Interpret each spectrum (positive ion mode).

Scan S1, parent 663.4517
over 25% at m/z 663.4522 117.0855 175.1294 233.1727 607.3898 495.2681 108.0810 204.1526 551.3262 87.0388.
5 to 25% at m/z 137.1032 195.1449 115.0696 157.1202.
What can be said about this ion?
Ion formula C42H64O4P+; adduct and structure open. This scan alone may not settle the call. Observed at 6.3 min.

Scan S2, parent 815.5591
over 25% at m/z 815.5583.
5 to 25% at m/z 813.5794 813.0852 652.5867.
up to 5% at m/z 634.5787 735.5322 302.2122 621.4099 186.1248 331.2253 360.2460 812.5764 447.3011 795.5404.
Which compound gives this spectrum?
Best ion formula, uncertain: C46H81NaO8P+. Another ion of the same compound would help confirm this. Observed at 6.3 min.

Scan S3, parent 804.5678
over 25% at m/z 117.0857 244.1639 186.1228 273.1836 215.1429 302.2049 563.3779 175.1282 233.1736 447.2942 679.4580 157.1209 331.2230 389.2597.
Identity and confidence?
Best ion formula, uncertain: C45H79N3O7P+. Another ion of the same compound would help confirm this. Observed at 6.3 min.
Assigned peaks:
- 447.2942 C22H44N2O5P+
- 273.1836 C18H25O2+
- 244.1639 C11H22N3O3+
- 233.1736 C12H25O4+
- 215.1429 C15H19O+
- 186.1228 C8H16N3O2+
- 157.1209 C9H17O2+

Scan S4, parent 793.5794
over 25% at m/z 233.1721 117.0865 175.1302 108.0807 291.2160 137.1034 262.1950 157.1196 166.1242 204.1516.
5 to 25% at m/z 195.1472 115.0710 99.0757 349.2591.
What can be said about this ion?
Best ion formula, uncertain: C44H83NaO8P+. Another ion of the same compound would help confirm this. Observed at 6.3 min.

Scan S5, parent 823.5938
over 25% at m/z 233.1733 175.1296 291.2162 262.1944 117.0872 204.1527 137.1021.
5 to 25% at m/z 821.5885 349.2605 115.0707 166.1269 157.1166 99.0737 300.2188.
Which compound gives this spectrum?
Best ion formula, uncertain: C46H84N2O8P+. Another ion of the same compound would help confirm this. Observed at 6.3 min.

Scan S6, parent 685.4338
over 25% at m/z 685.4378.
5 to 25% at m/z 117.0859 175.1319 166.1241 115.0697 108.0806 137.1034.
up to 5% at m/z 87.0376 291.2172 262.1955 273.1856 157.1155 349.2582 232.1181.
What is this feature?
Ion formula C42H63NaO4P+; adduct and structure open. Another ion of the same compound would help confirm this. Observed at 6.3 min.

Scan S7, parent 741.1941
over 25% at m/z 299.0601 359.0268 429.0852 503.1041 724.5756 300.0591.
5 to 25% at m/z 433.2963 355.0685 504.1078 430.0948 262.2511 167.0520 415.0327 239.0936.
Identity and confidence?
Likely siloxane background ion. Observed at 6.4 min.

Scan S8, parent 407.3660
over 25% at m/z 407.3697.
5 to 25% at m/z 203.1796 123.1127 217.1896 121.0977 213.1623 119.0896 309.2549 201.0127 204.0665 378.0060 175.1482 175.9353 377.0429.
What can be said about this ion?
Best ion formula, uncertain: C30H47+. This scan alone may not settle the call. Observed at 6.4 min.

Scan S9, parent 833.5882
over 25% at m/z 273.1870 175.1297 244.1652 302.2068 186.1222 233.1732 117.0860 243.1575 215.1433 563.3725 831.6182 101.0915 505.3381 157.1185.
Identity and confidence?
Best ion formula, uncertain: C48H83NO8P+. The selected precursor is its M+1 isotope peak. Observed at 6.4 min.

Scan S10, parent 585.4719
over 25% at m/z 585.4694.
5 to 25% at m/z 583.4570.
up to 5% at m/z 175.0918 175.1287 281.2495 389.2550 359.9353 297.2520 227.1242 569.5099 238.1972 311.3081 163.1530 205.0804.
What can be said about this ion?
Best ion formula, uncertain: C32H66NaO7+. Another ion of the same compound would help confirm this. Observed at 6.5 min.

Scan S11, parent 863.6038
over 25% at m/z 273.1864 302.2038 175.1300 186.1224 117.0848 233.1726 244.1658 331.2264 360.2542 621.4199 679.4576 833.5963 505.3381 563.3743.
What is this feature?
Losses from the precursor: CH2O to 833.5963. Observed at 6.5 min.

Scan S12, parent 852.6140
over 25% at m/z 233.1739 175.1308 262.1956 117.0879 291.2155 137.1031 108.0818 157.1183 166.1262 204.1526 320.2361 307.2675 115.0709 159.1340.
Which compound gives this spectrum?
Best ion formula, uncertain: C48H87NO9P+. Another ion of the same compound would help confirm this. Observed at 6.5 min.

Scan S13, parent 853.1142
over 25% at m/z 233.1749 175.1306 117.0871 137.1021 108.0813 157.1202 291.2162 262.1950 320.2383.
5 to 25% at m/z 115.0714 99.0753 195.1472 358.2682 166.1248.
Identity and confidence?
Small ions: 108.0813 C7H10N+. Observed at 6.5 min.

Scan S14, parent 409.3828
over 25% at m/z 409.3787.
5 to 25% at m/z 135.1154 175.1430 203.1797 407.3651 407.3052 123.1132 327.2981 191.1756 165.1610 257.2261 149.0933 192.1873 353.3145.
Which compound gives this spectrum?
Best ion formula, uncertain: C30H49+. This scan alone may not settle the call. Observed at 6.5 min.

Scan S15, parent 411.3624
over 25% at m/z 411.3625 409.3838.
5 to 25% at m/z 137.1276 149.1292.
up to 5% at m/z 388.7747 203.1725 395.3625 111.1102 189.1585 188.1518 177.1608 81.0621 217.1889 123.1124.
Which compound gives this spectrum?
Best ion formula, uncertain: C29H47O+. Possibly formed in the source. Observed at 6.5 min.

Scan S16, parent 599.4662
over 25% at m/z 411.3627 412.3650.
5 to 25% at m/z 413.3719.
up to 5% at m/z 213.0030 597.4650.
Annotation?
Best ion formula, uncertain: C38H63O5+. This scan alone may not settle the call. Observed at 6.5 min.
Assigned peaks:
- 413.3719 C29H49O+ (C9H14O4 lost)
- 411.3627 C29H47O+ (C9H16O4 lost)
Candidates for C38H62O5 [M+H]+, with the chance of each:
- CCC(CCC(C)C1CCC2C3C(=O)C=C4CC(OC(=O)CCCCCCCC(=O)O)CCC4(C)C3CCC12C)C(C)C (in silico) 0.10
- other 0.90

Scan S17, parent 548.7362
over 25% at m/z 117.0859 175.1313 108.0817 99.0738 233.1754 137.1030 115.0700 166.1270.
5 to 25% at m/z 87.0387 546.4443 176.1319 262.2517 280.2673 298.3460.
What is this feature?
Small ions: 108.0817 C7H10N+. Observed at 6.5 min.

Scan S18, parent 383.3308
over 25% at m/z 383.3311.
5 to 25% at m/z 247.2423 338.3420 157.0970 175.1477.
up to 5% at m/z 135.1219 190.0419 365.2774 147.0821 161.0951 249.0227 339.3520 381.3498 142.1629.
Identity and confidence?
Best ion formula, uncertain: C27H43O+. This scan alone may not settle the call. Observed at 6.5 min.

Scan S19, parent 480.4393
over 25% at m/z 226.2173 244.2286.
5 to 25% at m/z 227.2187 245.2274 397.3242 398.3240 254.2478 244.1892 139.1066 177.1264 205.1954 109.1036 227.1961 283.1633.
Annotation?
Best ion formula, uncertain: C30H58NO3+. Observed at 6.6 min.
Assigned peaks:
- 254.2478 C16H32NO+
- 245.2274 C18H29+
- 244.2286 C14H30NO2+
- 244.1892 C13H26NO3+
- 226.2173 C14H28NO+
- 205.1954 C15H25+
- 177.1264 C12H17O+

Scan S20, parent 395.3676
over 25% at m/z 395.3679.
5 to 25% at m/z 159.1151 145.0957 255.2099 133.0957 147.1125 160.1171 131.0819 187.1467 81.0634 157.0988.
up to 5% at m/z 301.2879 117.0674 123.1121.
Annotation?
Best ion formula, uncertain: C29H47+. This scan alone may not settle the call. Observed at 6.6 min.

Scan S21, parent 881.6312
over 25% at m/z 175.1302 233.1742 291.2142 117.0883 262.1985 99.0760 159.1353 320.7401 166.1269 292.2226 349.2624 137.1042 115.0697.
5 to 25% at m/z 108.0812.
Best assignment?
Small ions: 108.0812 C7H10N+. Observed at 6.7 min.

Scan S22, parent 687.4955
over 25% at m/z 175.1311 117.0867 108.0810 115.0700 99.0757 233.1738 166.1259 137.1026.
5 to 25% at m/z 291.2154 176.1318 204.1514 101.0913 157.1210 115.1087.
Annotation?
Small ions: 108.0810 C7H10N+. Observed at 6.7 min.

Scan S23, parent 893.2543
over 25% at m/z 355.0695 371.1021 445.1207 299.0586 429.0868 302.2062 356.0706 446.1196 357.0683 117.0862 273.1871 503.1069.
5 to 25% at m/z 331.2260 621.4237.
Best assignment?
Likely siloxane background ion. This scan alone may not settle the call. Observed at 6.8 min.

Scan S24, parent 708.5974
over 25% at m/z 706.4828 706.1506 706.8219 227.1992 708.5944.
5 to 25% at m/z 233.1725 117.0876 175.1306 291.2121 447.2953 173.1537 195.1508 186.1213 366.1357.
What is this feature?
Best ion formula, uncertain: C39H82NO9+. Much of the strong signal is not assigned to this ion. Observed at 6.8 min.

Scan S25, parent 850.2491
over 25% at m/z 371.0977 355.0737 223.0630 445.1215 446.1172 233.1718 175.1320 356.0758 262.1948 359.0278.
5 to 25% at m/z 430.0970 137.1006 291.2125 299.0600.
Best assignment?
Likely siloxane background ion. This scan alone may not settle the call. Observed at 6.8 min.

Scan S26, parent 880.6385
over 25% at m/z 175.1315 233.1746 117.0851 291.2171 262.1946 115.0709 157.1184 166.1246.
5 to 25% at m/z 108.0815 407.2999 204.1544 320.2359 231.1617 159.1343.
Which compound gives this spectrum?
Small ions: 108.0815 C7H10N+. Observed at 6.8 min.

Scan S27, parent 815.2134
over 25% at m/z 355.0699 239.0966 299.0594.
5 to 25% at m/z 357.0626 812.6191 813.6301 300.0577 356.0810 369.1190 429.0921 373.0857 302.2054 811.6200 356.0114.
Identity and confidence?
Likely siloxane background ion. This scan alone may not settle the call. Observed at 6.8 min.

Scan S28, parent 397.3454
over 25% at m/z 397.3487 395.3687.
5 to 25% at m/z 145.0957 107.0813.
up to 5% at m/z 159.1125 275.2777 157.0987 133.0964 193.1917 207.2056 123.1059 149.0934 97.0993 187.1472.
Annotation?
Best ion formula, uncertain: C28H45O+. This scan alone may not settle the call. Observed at 6.8 min.

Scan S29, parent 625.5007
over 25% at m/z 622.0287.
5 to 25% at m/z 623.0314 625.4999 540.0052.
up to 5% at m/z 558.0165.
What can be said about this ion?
Best ion formula, uncertain: C35H70NaO7+. Another ion of the same compound would help confirm this. Much of the strong signal is not assigned to this ion. Observed at 6.9 min.

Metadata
Species: Homo sapiens
Acquired on: maXis
Run details: clinical group: healthy; material: skin
Data set: DrugMetabolism
Tags: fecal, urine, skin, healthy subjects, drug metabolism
